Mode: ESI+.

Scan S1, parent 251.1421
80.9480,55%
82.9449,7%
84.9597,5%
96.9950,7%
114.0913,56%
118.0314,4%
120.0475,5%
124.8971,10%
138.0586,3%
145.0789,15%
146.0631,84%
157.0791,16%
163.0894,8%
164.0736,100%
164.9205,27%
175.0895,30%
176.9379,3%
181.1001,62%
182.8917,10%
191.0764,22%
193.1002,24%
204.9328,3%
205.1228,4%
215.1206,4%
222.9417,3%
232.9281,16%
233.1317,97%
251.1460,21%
Precursor loses H2O to 233.1317. Ranked ion formulas (unconfirmed): C10H23N2O3S+ 0.72. Top candidate: [M+H]+ of C10H22N2O3S. If C10H23N2O3S+: fragments: 233.1317 C10H21N2O2S+, 215.1206 C10H19N2OS+, 193.1002 C7H17N2O2S+, 181.1001 C6H17N2O2S+, 175.0895 C7H15N2OS+, 164.0736 C6H14NO2S+, 163.0894 C6H15N2OS+, 157.0791 C7H13N2S+, 146.0631 C6H12NOS+, 145.0789 C6H13N2S+, 120.0475 C4H10NOS+, 118.0314 C4H8NOS+, 114.0913 C6H12NO+, 96.9950 CH5O3S+. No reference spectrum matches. It comes off at 37 s.

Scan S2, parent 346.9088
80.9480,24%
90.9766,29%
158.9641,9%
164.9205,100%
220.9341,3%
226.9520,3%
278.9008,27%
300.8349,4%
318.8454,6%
Reads as inorganic or metal-containing ion. Estimated probability 0.80. It comes off at 36 s.

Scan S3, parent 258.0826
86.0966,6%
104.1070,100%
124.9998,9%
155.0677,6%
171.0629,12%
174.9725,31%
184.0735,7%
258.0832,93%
No confident formula. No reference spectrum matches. It comes off at 39 s.

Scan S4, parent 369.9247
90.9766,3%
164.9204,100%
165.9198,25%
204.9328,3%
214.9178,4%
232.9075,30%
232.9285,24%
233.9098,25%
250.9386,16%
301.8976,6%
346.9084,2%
Reads as inorganic or metal-containing ion. Estimated probability 0.80. It comes off at 36 s.

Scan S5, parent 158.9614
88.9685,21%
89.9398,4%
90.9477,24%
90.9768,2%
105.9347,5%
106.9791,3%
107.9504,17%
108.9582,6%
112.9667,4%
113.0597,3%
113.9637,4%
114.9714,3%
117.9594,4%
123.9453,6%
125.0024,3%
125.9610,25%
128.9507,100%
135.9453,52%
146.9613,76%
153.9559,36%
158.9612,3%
Reads as inorganic or metal-containing ion. Estimated probability 0.80. It comes off at 32 s.

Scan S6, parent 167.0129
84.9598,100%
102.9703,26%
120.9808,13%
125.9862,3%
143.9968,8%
Reads as inorganic or metal-containing ion. Estimated probability 0.80. It comes off at 32 s.

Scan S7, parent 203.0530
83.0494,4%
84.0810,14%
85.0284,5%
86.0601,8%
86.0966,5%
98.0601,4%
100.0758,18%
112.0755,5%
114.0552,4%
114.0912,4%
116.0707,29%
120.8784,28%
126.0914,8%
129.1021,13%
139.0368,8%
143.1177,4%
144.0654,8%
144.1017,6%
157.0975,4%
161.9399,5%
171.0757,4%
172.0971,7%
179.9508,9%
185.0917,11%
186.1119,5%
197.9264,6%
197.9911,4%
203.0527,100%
Precursor loses CH2O2 + H2O to 139.0368. Fragments with one fitting formula: 98.0601 C5H8NO+. No confident formula. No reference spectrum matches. It comes off at 40 s.

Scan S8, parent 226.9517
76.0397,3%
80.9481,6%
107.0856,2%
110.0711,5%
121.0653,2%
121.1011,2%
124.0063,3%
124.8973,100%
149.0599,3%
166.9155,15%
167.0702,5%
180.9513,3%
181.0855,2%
Reads as inorganic or metal-containing ion. Estimated probability 0.80. It comes off at 38 s.

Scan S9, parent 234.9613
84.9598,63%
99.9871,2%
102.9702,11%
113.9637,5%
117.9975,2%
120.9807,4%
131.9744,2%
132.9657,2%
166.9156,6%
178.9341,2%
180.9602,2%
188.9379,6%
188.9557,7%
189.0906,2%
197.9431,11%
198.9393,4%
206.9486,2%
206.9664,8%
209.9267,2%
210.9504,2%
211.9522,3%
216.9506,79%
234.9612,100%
Reads as inorganic or metal-containing ion. Estimated probability 0.80. It comes off at 35 s.

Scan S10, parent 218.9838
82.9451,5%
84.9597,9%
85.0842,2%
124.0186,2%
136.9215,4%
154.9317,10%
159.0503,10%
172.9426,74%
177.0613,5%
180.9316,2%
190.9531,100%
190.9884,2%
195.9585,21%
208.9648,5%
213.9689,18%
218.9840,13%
Reads as inorganic or metal-containing ion. Estimated probability 0.80. It comes off at 36 s.

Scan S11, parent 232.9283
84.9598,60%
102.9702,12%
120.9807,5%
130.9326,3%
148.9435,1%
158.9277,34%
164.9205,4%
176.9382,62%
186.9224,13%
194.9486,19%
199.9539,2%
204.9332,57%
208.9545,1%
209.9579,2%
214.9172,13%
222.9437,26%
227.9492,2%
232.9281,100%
Reads as inorganic or metal-containing ion. Estimated probability 0.80. It comes off at 35 s.

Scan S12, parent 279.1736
80.9481,27%
82.9451,9%
95.0857,3%
96.9951,3%
99.0804,6% <C6H11O+>
109.1012,3%
122.0712,9%
124.8974,15%
126.8954,7%
142.1226,4%
145.0791,29% <C6H13N2S+>
146.0631,57% <C6H12NOS+>
149.0235,15%
163.0892,8% <C6H15N2OS+>
164.0737,82% <C6H14NO2S+>
164.9206,20%
173.0958,4%
177.0250,8%
181.1003,23% <C6H17N2O2S+ (C6H10O lost)>
187.1118,3%
191.1067,4%
201.1266,3%
203.1212,35% <C9H19N2OS+ (C3H8O2 lost)>
219.1018,3%
221.1319,100% <C9H21N2O2S+ (C3H6O lost)>
233.1169,4%
261.1133,6%
261.1637,47% <C12H25N2O2S+ (H2O lost)>
Tentative composition C12H27N2O3S+. Estimated probability 0.77. It comes off at 38 s.

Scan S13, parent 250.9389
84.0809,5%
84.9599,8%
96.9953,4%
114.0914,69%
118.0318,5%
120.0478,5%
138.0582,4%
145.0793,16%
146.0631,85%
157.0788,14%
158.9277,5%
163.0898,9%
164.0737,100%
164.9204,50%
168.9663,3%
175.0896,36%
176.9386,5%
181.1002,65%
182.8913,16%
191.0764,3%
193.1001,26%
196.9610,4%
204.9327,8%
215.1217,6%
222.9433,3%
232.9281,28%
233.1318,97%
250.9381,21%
Reads as inorganic or metal-containing ion. This scan alone may not settle the call. Estimated probability 0.78. It comes off at 37 s.

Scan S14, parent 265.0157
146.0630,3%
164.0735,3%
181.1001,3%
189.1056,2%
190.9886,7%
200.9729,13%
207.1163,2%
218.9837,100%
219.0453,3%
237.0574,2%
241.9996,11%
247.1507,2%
Reads as metal adduct ion. Estimated probability 0.66. It comes off at 36 s.

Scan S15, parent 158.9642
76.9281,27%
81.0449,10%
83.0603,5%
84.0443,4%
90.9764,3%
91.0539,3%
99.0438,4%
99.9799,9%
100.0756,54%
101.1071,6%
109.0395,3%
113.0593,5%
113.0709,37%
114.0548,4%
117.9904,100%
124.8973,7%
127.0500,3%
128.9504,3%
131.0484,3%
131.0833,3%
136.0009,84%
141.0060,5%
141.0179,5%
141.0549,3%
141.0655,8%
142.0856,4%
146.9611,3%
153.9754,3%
Reads as inorganic or metal-containing ion. This scan alone may not settle the call. Estimated probability 0.78. It comes off at 38 s.

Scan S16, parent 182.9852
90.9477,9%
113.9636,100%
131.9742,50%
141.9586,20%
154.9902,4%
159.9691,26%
Reads as inorganic or metal-containing ion. Estimated probability 0.80. It comes off at 32 s.

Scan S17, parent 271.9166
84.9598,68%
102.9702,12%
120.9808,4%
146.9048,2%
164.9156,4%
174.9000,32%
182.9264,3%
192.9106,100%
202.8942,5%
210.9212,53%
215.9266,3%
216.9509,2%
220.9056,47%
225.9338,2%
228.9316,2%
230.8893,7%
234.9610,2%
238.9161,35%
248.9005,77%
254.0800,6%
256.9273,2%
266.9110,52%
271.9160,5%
Reads as inorganic or metal-containing ion. Estimated probability 0.80. It comes off at 35 s.

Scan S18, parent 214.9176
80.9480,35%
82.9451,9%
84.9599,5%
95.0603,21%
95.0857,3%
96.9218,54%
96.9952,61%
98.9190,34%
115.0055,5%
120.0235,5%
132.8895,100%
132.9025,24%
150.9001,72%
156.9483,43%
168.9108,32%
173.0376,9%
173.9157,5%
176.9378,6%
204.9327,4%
Reads as inorganic or metal-containing ion. Estimated probability 0.80. It comes off at 37 s.

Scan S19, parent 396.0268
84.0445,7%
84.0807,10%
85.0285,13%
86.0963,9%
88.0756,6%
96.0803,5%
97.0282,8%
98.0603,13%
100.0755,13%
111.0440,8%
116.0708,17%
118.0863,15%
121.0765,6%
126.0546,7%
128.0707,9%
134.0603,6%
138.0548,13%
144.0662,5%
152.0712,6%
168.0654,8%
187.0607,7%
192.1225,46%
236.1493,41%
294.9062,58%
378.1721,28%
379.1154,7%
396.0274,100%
Fragments with one fitting formula: 168.0654 C8H10NO3+, 138.0548 C7H8NO2+, 128.0707 C6H10NO2+, 126.0546 C6H8NO2+, 118.0863 C5H12NO2+, 116.0708 C5H10NO2+, 111.0440 C6H7O2+, 100.0755 C5H10NO+, 98.0603 C5H8NO+, 97.0282 C5H5O2+, 96.0803 C6H10N+, 88.0756 C4H10NO+, 86.0963 C5H12N+, 85.0285 C4H5O2+, 84.0807 C5H10N+, 84.0445 C4H6NO+. No confident formula. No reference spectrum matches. It comes off at 40 s.

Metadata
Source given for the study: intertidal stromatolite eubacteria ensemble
Mass spectrometer: Q Exactive
Extract: methanol (100%)
Setting: stromatolite barrage pool
Material: pool water (dissolved organic matter)
Site: S2
Method: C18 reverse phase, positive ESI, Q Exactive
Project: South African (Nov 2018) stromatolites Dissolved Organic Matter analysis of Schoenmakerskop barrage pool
